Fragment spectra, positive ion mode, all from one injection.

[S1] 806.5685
strong (>30%): 806.5640 [precursor] 792.5524 [C45H79NO8P+] 651.5347
medium (5-30%): 734.5744 391.2869 184.0738 [C5H15NO4P+] 149.0223 [C8H5O3+]
weak (<5%): 792.7927 279.1580 167.0322
Result: Ion formula probably C46H81NO8P+. Confidence 0.60. RT = 516 s

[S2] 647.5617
strong (>30%): 647.5565 [precursor] 607.5665
medium (5-30%): 642.6011 449.3344 341.3037 [C21H41O3+]
weak (<5%): 612.5954 391.2862
Result: Ion formula probably C39H76NaO5+. RT = 532 s

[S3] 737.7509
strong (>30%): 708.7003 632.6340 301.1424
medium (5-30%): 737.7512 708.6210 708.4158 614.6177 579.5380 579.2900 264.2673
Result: Ion formula probably C47H97N2O3+. Some main peaks are unassigned, so the spectrum may be mixed. RT = 535 s

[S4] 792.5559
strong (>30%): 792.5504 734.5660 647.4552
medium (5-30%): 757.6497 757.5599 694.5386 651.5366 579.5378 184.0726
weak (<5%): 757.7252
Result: Ion formula probably C45H79NO8P+. RT = 542 s

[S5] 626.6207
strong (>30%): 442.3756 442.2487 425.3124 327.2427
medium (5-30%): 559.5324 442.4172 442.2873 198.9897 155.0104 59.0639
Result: Not annotated. RT = 543 s

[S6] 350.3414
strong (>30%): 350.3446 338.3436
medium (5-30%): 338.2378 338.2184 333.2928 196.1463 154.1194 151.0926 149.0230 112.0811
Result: Unassigned. RT = 548 s

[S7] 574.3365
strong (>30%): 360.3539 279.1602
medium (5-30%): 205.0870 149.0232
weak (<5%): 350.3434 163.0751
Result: Tentative formulas, best first: C25H53NO11P+, score 0.18. RT = 549 s

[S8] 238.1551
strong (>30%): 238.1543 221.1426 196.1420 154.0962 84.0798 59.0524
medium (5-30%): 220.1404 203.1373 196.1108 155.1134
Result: Small ions: 84.0798 C5H10N+. Commonly read as 84.0798 (lysine or pipecolate immonium), though other structures fit. RT = 551 s

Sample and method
Sample origin: Mus musculus
Sample: time: 1 year old; material: retinal tissue; genotype: Abca1/Abcg1 double knockout, rod specific
Data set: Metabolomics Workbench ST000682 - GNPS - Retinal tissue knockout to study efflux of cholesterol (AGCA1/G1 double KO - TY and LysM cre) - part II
Tags: Metabolomics Workbench, ST000682, MS analysis
Accession: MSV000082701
